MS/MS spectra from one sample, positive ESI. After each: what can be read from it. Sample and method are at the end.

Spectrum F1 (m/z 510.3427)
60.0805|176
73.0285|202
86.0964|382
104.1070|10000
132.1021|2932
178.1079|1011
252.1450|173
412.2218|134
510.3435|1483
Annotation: [M+H]+ of C28H47NO7; a weak lead is LDGCC 18:4, CCC=CCC=CCC=CCC=CCCCCC(=O)OCC(O)COC(OCC[N+](C)(C)C)C(=O)[O-] or something close to it. Likely class: Fatty Acyls. tR 15.2 min.
Candidates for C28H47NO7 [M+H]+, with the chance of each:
  LDGCC 18:4, CCC=CCC=CCC=CCC=CCCCCC(=O)OCC(O)COC(OCC[N+](C)(C)C)C(=O)[O-] 0.58
  none of these 0.42
Peak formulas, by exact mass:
  104.1070: C5H14NO+
  132.1021: C6H14NO2+
  178.1079: C7H16NO4+
  510.3435: C28H48NO7+ precursor

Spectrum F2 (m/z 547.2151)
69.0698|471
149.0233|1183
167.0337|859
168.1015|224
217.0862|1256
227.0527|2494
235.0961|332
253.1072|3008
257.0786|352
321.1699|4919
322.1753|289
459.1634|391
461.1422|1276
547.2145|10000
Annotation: Ion C26H36NaO11+, likely [M+Na]+ of C26H36O11; structure open. tR 15.2 min.
Peak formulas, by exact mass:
  69.0698: C5H9+
  149.0233: C8H5O3+
  167.0337: C8H7O4+
  217.0862: C13H13O3+
  227.0527: C8H12NaO6+
  235.0961: C13H15O4+
  253.1072: C13H17O5+
  257.0786: C13H14NaO4+
  321.1699: C18H25O5+
  461.1422: C21H26NaO10+ (loss of C5H10O)
  547.2145: C26H36NaO11+ precursor

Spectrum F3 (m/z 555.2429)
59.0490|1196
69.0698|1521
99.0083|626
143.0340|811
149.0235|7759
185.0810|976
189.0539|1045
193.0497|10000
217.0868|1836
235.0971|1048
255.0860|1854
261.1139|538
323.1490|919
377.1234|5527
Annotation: Ion C27H39O12+, likely [M+H]+ of C27H38O12; structure open. This scan alone may not settle the call. tR 15.2 min.
Peak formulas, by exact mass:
  59.0490: C3H7O+
  69.0698: C5H9+
  99.0083: C4H3O3+
  143.0340: C6H7O4+
  149.0235: C8H5O3+
  185.0810: C9H13O4+
  189.0539: C11H9O3+
  193.0497: C10H9O4+
  217.0868: C13H13O3+
  235.0971: C13H15O4+
  255.0860: C12H15O6+
  323.1490: C17H23O6+
  377.1234: C19H21O8+

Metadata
Source given for the study: environmental samples
Mass spectrometer: Q Exactive
Preparation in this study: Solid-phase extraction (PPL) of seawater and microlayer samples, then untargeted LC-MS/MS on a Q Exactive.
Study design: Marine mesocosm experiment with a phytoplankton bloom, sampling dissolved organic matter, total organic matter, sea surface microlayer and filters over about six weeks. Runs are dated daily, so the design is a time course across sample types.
Material: total organic matter
Extract: solid-phase extraction (PPL)
Setting: seaspray mesocosm
Data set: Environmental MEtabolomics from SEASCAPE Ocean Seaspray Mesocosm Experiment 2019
